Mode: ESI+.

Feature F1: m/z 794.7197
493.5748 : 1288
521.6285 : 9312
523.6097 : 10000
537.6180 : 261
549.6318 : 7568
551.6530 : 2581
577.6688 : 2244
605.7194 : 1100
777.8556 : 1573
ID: Ion formula probably C49H96NO6+. It comes off at 4188 s.

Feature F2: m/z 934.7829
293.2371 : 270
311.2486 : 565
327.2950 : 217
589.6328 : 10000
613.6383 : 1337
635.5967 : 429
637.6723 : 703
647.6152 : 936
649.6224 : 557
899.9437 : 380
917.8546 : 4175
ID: Ion formula C60H104NO6+; adduct and structure open. This scan alone may not settle the call. It comes off at 4197 s.

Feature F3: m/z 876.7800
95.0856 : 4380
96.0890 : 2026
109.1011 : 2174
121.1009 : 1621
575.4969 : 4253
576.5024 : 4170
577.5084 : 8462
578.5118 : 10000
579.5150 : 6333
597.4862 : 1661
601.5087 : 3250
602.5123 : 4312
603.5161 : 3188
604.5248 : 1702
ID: Fragments with one fitting formula: 121.1009 C9H13+, 109.1011 C8H13+, 95.0856 C7H11+. It comes off at 4201 s.

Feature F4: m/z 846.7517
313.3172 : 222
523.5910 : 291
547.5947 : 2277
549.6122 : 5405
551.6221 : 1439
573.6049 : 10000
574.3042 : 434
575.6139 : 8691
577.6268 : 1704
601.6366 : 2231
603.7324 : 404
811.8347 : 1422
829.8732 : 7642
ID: Ion formula C53H100NO6+; adduct and structure open. This scan alone may not settle the call. It comes off at 4202 s.

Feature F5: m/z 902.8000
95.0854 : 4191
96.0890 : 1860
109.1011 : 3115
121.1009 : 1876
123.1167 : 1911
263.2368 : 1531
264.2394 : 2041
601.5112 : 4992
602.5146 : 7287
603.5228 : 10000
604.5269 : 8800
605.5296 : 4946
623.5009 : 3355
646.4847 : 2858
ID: Fragments with one fitting formula: 123.1167 C9H15+, 121.1009 C9H13+, 109.1011 C8H13+, 95.0854 C7H11+. It comes off at 4208 s.

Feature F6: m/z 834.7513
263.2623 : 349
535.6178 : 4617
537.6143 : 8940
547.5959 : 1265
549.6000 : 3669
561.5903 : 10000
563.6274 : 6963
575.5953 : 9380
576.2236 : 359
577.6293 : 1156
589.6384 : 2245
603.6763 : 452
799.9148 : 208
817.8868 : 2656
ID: Ion formula C52H100NO6+; adduct and structure open. This scan alone may not settle the call. It comes off at 4211 s.

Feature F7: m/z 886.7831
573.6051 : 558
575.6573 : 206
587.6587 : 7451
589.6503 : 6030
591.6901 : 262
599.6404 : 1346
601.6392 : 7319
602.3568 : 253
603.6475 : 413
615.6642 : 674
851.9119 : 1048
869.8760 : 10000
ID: Ion formula C56H104NO6+; adduct and structure open. This scan alone may not settle the call. It comes off at 4219 s.

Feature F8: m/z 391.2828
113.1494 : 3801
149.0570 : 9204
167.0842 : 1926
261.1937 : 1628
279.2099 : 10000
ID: Ion formula probably C24H39O4+. Much of the strong signal is not assigned to this ion. It comes off at 4222 s.

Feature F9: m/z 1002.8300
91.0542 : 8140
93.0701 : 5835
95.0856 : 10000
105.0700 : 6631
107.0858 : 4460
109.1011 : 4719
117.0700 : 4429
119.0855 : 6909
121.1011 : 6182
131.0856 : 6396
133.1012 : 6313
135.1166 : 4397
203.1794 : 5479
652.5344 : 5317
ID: Fragments with one fitting formula: 135.1166 C10H15+, 133.1012 C10H13+, 131.0856 C10H11+, 121.1011 C9H13+, 119.0855 C9H11+, 117.0700 C9H9+, 109.1011 C8H13+, 107.0858 C8H11+, 105.0700 C8H9+, 95.0856 C7H11+, 93.0701 C7H9+, 91.0542 C7H7+. Commonly read as 91.0542 (benzyl or tropylium), though other structures fit. It comes off at 4223 s.

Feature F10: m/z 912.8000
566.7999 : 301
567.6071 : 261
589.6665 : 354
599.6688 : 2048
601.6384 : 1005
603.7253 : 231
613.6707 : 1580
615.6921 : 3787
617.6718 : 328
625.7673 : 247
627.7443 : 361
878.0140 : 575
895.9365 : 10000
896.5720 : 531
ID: Ion formula probably C58H106NO6+. Much of the strong signal is not assigned to this ion. It comes off at 4229 s.

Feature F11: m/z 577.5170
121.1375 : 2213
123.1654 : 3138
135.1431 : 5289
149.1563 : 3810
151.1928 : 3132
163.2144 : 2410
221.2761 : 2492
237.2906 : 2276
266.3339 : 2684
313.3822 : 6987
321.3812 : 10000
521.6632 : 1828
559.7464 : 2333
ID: Ion formula C37H69O4+; adduct and structure open. This scan alone may not settle the call. It comes off at 4230 s.

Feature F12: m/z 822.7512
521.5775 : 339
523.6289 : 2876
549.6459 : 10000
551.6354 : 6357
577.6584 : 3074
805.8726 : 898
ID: Ion formula C51H100NO6+; adduct and structure open. This scan alone may not settle the call. It comes off at 4240 s.

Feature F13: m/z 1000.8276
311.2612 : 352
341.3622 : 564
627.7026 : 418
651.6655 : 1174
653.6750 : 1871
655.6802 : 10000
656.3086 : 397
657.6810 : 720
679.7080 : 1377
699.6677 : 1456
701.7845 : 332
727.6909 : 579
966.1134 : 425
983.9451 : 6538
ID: Ion formula probably C65H110NO6+. It comes off at 4243 s.

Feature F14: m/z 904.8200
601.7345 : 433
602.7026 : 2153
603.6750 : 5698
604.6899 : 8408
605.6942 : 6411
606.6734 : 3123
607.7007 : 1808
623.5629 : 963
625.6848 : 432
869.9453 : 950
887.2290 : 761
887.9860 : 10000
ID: Ion formula probably C57H108NO6+. What was isolated is the M+2 isotope of that ion. Confidence 0.56. It comes off at 4247 s.

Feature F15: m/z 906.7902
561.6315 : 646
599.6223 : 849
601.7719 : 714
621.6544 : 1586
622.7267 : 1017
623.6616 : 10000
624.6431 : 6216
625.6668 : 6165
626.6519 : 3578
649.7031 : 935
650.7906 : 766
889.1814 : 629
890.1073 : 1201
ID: Ion formula probably C59H104NO5+. This scan alone may not settle the call. Confidence 0.75. It comes off at 4253 s.
Annotated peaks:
  561.6315 C40H81+
  621.6544 C42H85O2+
  624.6431 C44H82N+
  625.6668 C45H85+

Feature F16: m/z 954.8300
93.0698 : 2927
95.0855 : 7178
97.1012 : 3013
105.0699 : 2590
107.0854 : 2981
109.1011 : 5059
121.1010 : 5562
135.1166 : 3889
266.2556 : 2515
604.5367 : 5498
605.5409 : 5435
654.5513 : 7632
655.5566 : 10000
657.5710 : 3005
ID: Fragments with one fitting formula: 135.1166 C10H15+, 121.1010 C9H13+, 109.1011 C8H13+, 107.0854 C8H11+, 105.0699 C8H9+, 97.1012 C7H13+, 95.0855 C7H11+, 93.0698 C7H9+. It comes off at 4264 s.

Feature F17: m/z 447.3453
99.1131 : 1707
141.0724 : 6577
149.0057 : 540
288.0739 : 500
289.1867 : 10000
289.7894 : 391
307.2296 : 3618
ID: Ion formula probably C28H47O4+. Much of the strong signal is not assigned to this ion. It comes off at 4265 s.

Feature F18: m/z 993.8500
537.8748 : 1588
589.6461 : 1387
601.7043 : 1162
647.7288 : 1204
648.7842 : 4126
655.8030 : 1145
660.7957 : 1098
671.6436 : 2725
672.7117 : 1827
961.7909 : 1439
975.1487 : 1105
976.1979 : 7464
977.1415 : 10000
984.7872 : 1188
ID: Ion formula probably C63H113N2O6+. Another ion of the same compound would help confirm this. It comes off at 4266 s.

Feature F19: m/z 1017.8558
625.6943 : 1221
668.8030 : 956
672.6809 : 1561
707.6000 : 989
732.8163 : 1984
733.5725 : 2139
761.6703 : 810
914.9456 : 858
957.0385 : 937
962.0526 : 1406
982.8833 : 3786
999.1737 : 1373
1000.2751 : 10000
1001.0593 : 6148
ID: Ion formula C65H113N2O6+; adduct and structure open. Another ion of the same compound would help confirm this. It comes off at 4268 s.

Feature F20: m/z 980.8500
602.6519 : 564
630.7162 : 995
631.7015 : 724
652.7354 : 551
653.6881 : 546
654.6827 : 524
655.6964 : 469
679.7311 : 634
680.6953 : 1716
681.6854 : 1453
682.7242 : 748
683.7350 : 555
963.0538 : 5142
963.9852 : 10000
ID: Ion formula probably C63H112NO6+. What was isolated is the M+2 isotope of that ion. It comes off at 4274 s.

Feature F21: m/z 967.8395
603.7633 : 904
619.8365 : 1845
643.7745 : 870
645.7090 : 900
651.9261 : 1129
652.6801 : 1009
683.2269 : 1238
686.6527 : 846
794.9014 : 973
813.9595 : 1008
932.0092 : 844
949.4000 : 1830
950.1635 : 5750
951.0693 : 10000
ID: Ion formula probably C61H111N2O6+. Another ion of the same compound would help confirm this. It comes off at 4276 s.

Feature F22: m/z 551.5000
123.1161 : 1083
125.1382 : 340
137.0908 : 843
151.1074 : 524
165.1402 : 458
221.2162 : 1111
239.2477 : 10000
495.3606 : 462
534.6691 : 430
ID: Ion formula C35H67O4+; adduct and structure open. This scan alone may not settle the call. It comes off at 4277 s.

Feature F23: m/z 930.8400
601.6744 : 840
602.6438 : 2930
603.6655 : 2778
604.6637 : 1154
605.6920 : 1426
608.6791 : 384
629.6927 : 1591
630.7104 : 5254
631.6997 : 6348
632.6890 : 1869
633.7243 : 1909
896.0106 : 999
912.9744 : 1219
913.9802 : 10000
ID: Ion formula probably C59H110NO6+. What was isolated is the M+2 isotope of that ion. It comes off at 4287 s.

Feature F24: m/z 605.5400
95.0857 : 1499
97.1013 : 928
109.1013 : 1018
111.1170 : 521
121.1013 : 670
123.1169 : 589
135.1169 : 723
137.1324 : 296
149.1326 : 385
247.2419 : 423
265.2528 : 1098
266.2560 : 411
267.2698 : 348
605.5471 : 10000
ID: Fragments with one fitting formula: 149.1326 C11H17+, 137.1324 C10H17+, 135.1169 C10H15+, 123.1169 C9H15+, 121.1013 C9H13+, 111.1170 C8H15+, 109.1013 C8H13+, 97.1013 C7H13+, 95.0857 C7H11+. Candidate ion formulas, none certain: C41H69N2O+ 0.17. It comes off at 4288 s.

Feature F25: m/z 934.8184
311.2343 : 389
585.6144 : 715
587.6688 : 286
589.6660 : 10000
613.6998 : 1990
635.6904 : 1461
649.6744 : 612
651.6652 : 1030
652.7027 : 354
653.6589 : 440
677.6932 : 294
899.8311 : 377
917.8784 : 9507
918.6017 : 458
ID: Ion formula probably C61H108NO5+. It comes off at 4292 s.
Annotated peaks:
  589.6660 C42H85+
  651.6652 C43H87O3+
  653.6589 C46H85O+

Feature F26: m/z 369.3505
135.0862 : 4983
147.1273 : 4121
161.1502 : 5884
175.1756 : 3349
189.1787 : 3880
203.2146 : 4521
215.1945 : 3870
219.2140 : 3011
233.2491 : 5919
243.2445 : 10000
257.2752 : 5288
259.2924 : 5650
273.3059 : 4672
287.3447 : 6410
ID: Ion formula C27H45+; adduct and structure open. This scan alone may not settle the call. Much of the strong signal is not assigned to this ion. It comes off at 4297 s.

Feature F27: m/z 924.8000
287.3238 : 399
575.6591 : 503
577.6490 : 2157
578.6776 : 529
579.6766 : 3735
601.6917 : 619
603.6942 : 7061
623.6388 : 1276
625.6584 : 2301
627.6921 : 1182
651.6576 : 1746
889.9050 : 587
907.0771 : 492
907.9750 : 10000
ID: Ion formula probably C59H106NO6+. It comes off at 4298 s.

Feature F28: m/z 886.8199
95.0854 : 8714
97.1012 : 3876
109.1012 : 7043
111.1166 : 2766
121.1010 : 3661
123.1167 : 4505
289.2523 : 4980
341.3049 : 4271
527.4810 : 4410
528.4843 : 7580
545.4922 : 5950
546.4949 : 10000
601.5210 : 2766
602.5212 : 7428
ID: Fragments with one fitting formula: 123.1167 C9H15+, 121.1010 C9H13+, 111.1166 C8H15+, 109.1012 C8H13+, 97.1012 C7H13+, 95.0854 C7H11+. It comes off at 4300 s.

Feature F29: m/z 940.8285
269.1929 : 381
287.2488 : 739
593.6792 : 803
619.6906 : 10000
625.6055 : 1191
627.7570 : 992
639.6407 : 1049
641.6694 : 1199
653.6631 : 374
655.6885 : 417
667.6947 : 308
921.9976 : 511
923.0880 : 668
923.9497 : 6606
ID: Ion formula probably C60H110NO6+. It comes off at 4307 s.

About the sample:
Species: Mus musculus; MERS coronavirus
Instrument: LTQ Orbitrap Velos
Time: day 4
Dose: 5x10^6 pfu
Strain: C57BL/6J-hDPP4
Method: lipidomics LC-MS/MS positive mode, LTQ Orbitrap Velos, HSS T3
Treatment: icMERS-CoV MA1 infection, 5x10^6 pfu
Material: lung
Title: Mouse lung lipidome response to an icMERS coronavirus MM001
Keywords: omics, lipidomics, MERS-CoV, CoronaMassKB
